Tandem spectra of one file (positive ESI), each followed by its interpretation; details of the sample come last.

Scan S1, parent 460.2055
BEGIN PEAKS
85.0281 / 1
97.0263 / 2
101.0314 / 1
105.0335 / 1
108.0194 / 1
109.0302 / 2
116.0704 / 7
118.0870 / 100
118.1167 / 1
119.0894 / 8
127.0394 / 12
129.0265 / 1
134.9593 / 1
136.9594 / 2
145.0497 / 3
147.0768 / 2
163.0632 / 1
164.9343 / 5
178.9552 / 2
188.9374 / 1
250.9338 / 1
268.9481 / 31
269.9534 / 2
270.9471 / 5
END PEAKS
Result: Fragments with one fitting formula: 127.0394 C6H7O3+, 118.0870 C5H12NO2+, 116.0704 C5H10NO2+. Elutes at 20 s.

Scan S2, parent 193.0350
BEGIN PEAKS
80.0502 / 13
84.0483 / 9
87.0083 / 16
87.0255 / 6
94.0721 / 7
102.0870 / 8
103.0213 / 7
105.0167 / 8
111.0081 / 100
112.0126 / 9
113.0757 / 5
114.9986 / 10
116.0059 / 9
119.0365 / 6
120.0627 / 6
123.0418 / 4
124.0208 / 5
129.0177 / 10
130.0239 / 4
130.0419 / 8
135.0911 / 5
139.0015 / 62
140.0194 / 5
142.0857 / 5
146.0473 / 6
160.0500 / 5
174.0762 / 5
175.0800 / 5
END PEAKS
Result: [M+H]+ of C6H8O7, probably Citric acid, O=C(O)CC(O)(CC(=O)O)C(=O)O. Likely class: Carboxylic acids and derivatives. This scan alone may not settle the call. Estimated probability 0.80. Elutes at 28 s.
Peak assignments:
- 129.0177 C5H5O4+ (CH2O2 + H2O lost)
- 111.0081 C5H3O3+ (CH6O4 lost)
- 87.0083 C3H3O3+
Possible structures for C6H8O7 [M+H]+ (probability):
- Citric acid, O=C(O)CC(O)(CC(=O)O)C(=O)O: 0.80
- not listed: 0.20

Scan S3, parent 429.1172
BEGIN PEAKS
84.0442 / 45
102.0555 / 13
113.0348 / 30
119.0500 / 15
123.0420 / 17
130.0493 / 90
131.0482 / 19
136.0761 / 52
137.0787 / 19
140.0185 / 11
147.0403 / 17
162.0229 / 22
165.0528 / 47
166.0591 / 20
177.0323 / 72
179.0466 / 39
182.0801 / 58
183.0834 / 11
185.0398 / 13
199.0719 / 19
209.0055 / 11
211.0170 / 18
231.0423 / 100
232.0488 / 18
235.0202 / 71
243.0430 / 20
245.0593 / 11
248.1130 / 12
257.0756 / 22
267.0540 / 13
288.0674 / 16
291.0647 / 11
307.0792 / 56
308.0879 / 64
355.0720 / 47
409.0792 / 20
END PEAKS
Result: Fragments with one fitting formula: 136.0761 C8H10NO+, 130.0493 C5H8NO3+, 102.0555 C4H8NO2+, 84.0442 C4H6NO+. Commonly read as 136.0761 (tyrosine immonium), 84.0442 (glutamate or glutamine fragment), though other structures fit. Elutes at 44 s.

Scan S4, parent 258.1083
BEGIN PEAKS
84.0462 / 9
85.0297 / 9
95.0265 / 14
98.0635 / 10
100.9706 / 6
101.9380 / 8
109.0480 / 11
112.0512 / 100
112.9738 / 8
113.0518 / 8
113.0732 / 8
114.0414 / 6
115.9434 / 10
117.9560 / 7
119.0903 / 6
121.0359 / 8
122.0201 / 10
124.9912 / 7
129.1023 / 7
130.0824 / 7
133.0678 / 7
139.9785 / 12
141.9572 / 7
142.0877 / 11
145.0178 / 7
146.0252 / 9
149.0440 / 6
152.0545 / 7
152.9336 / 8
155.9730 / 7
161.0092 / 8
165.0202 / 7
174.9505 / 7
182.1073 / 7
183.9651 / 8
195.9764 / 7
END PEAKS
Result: Tentative composition C10H16N3O5+. Estimated probability 0.66. Elutes at 60 s.
Peak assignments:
- 152.0545 C4H10NO5+
- 149.0440 C5H9O5+
- 129.1023 C6H13N2O+
- 112.0512 C4H6N3O+

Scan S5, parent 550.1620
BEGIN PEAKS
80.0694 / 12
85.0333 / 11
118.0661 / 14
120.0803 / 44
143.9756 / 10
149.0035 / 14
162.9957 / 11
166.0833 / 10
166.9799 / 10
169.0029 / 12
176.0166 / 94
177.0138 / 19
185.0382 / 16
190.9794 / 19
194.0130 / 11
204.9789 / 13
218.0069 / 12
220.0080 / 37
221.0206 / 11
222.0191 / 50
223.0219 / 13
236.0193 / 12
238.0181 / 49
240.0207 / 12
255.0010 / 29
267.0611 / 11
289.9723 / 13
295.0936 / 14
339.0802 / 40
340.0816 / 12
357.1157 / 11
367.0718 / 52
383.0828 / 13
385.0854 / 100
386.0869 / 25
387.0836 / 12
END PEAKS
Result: Fragments with one fitting formula: 120.0803 C8H10N+, 118.0661 C8H8N+. Commonly read as 120.0803 (phenylalanine immonium), though other structures fit. Elutes at 79 s.

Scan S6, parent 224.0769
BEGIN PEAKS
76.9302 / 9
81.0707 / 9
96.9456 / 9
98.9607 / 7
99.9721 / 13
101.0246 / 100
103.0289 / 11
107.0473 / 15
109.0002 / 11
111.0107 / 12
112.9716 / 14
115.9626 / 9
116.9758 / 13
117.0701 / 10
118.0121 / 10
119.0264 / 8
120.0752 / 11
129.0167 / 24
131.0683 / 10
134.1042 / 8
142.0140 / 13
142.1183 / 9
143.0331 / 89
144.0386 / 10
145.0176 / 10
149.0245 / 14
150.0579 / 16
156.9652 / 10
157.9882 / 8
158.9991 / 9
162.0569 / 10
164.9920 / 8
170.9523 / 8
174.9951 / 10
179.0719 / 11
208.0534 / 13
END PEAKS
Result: Tentative composition C7H14NO7+. Elutes at 102 s.

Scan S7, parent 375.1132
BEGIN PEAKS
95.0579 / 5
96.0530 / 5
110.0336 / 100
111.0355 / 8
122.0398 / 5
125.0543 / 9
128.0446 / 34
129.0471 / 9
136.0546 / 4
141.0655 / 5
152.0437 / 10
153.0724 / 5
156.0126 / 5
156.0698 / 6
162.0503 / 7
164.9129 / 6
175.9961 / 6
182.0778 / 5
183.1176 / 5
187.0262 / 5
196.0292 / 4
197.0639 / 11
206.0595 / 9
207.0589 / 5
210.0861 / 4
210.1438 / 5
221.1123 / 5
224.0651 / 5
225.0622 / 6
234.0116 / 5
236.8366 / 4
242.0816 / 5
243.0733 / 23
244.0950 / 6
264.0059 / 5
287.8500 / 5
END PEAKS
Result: Tentative composition C13H19N4O9+. Elutes at 103 s.

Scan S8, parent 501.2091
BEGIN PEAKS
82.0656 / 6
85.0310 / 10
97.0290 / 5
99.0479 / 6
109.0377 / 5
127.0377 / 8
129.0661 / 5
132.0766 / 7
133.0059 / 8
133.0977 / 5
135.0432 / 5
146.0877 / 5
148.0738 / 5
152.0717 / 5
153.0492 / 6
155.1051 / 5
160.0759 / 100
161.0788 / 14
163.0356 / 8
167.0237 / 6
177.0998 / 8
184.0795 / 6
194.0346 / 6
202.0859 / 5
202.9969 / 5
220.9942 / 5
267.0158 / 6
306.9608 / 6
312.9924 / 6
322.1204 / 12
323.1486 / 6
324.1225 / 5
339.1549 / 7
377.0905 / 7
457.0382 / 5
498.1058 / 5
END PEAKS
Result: Fragments with one fitting formula: 97.0290 C5H5O2+, 82.0656 C5H8N+. Elutes at 137 s.

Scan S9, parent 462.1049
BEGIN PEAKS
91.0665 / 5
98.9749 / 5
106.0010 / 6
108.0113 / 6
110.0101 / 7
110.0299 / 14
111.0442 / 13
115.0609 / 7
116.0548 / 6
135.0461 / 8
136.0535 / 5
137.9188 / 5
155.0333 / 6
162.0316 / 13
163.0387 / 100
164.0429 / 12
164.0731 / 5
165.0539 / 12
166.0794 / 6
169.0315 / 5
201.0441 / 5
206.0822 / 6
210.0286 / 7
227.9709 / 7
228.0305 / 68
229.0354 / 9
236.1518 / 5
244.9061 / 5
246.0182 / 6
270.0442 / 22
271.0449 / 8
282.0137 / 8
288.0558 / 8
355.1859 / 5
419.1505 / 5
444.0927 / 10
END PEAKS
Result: Neutral losses: H2O to 444.0927. Ranked ion formulas (unconfirmed): C19H20ClF3N3O5+ (96% of fragment height). Elutes at 178 s.

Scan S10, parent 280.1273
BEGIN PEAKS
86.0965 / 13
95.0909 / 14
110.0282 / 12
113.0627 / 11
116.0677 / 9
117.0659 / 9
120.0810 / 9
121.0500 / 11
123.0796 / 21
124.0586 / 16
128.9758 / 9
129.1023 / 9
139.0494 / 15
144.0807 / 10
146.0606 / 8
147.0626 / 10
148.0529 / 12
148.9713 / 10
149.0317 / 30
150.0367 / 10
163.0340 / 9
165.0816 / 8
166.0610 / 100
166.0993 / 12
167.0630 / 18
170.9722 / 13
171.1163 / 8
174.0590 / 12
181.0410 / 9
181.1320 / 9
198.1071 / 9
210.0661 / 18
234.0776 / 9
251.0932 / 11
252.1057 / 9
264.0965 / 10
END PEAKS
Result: Fragments with one fitting formula: 144.0807 C10H10N+, 139.0494 C6H7N2O2+, 120.0810 C8H10N+, 86.0965 C5H12N+. Elutes at 198 s.

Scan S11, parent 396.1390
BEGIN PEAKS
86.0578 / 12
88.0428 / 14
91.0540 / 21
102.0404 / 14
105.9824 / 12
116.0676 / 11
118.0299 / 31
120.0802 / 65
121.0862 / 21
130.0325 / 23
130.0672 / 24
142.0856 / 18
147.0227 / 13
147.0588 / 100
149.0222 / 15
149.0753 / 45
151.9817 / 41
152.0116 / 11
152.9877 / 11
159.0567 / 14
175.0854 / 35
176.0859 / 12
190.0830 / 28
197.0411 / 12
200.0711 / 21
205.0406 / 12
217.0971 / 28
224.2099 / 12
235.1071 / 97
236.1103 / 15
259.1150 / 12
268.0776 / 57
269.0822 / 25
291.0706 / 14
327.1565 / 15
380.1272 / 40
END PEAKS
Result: Fragments with one fitting formula: 120.0802 C8H10N+, 91.0540 C7H7+. Commonly read as 120.0802 (phenylalanine immonium), 91.0540 (benzyl or tropylium), though other structures fit. Elutes at 207 s.

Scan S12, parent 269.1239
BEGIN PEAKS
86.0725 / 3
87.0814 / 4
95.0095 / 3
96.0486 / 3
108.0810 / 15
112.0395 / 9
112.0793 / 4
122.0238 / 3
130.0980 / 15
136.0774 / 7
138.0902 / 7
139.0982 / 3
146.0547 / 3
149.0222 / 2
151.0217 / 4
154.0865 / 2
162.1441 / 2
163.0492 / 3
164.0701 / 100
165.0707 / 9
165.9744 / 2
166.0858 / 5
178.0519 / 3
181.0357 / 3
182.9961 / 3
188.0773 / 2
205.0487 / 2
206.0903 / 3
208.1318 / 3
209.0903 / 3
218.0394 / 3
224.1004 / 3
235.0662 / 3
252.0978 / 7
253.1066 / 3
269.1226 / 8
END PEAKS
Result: Likely formula C11H16N4O4 ([M+H]+, ion C11H17N4O4+). Likely class: Carboxylic acids and derivatives. Estimated probability 0.89. Elutes at 210 s.
Peak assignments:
- 269.1226 precursor
- 252.0978 C11H14N3O4+ (NH3 lost)
- 166.0858 C9H12NO2+
- 164.0701 C9H10NO2+
- 130.0980 C5H12N3O+
- 112.0395 C5H6NO2+
- 108.0810 C7H10N+

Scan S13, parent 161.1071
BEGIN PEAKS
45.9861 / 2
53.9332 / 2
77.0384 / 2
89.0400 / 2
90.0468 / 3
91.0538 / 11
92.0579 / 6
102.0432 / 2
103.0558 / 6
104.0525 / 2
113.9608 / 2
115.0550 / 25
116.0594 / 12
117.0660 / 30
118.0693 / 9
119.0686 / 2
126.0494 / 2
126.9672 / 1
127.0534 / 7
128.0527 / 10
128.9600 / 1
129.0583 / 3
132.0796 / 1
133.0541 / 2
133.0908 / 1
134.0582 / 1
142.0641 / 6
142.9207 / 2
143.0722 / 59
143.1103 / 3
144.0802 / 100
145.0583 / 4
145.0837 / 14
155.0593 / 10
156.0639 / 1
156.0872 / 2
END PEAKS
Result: [M+H]+ of C10H12N2, probably Tryptamine, NCCc1c[nH]c2ccccc12. Likely class: Indoles and derivatives. Estimated probability 0.82. Elutes at 212 s.
Peak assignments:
- 144.0802 C10H10N+ (NH3 lost)
- 143.0722 C10H9N+•
- 115.0550 C9H7+ (CH6N2 lost)
- 91.0538 C7H7+ (C3H6N2 lost)
Possible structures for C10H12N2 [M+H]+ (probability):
- Tryptamine, NCCc1c[nH]c2ccccc12: 0.82
- not listed: 0.18

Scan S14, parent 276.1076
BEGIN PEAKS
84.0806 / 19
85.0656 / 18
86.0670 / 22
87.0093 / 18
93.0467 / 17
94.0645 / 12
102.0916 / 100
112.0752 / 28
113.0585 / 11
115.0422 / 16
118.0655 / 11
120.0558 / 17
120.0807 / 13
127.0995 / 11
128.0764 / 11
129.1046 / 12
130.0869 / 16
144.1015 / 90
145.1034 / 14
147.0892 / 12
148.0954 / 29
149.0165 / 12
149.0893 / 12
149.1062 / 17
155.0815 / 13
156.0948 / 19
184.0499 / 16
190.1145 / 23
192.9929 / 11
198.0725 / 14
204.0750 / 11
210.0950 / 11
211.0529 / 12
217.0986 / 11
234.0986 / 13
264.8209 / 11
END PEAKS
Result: Tentative composition C11H18NO7+. Estimated probability 0.55. Elutes at 227 s.
Peak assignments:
- 234.0986 C9H16NO6+ (C2H2O lost)
- 144.1015 C7H14NO2+
- 130.0869 C6H12NO2+
- 120.0807 C8H10N+
- 118.0655 C8H8N+
- 115.0422 C8H5N+•
- 112.0752 C6H10NO+
- 102.0916 C5H12NO+
- 94.0645 C6H8N+
- 85.0656 C5H9O+
- 84.0806 C5H10N+

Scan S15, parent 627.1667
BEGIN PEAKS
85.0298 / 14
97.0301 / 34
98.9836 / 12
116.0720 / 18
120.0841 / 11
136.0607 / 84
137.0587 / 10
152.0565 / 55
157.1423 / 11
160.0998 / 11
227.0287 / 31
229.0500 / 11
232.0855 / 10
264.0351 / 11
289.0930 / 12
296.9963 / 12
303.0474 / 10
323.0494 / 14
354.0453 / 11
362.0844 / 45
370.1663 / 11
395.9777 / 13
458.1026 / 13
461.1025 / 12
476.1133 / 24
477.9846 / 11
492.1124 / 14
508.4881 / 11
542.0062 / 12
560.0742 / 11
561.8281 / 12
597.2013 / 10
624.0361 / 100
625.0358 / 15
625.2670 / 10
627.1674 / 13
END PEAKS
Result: Tentative composition C21H28N10O11P+. Likely class: Purine nucleotides. Estimated probability 0.60. Elutes at 231 s.
Peak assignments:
- 627.1674 precursor
- 152.0565 C5H6N5O+
- 98.9836 H4O4P+
Possible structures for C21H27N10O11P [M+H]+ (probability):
- COC1C(CO)OC(n2cnc3c(=O)[nH]c(N)nc32)C1OP(=O)(O)OCC1OC(n2cnc3c(N)ncnc32)C(O)C1O: 0.22
- CCOC1C(COP(=O)(O)OC2C(O)C(O)OC2n2cnc3c(=O)[nH]c(N)nc32)OC(n2cnc3c(N)ncnc32)C1O: 0.08
- CCOC1C(COP(=O)(O)OC2C(O)C(O)OC2n2cnc3c(=O)[nH]c(N)nc32)OC(n2cnc3cnc(N)nc32)C1O: 0.05
- CCOC1C(COP(=O)(O)OC2C(O)OC(n3cnc4c(=O)[nH]c(N)nc43)C2O)OC(n2cnc3c(N)ncnc32)C1O: 0.05
- Nc1nc2c(ncn2C2OC(CCO)C(O)C2OP(=O)(O)OCC2OC(n3cnc4c(N)ncnc43)C(O)C2O)c(=O)[nH]1: 0.04
- not listed: 0.56

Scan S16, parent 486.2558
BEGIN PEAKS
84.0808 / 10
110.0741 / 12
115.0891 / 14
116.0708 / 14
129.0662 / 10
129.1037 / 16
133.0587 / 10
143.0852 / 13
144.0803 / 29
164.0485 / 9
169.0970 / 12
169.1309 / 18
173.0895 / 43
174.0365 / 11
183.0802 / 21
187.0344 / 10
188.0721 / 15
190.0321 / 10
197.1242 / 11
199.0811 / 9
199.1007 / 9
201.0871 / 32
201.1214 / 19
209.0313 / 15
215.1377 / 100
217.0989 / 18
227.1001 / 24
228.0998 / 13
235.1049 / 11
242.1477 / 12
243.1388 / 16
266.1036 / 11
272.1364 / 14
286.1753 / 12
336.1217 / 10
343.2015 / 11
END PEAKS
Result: Fragments with one fitting formula: 144.0803 C10H10N+, 143.0852 C11H11+, 116.0708 C5H10NO2+, 84.0808 C5H10N+. Elutes at 238 s.

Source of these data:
Organism: Solanum tuberosum
Mass spectrometer: maXis Impact
Run details: flesh color: Purple; method: C18 reversed-phase, positive polarity, maXis Impact; strain: Purple Majesty; treatment: raw (unprocessed); material: potato tuber
Data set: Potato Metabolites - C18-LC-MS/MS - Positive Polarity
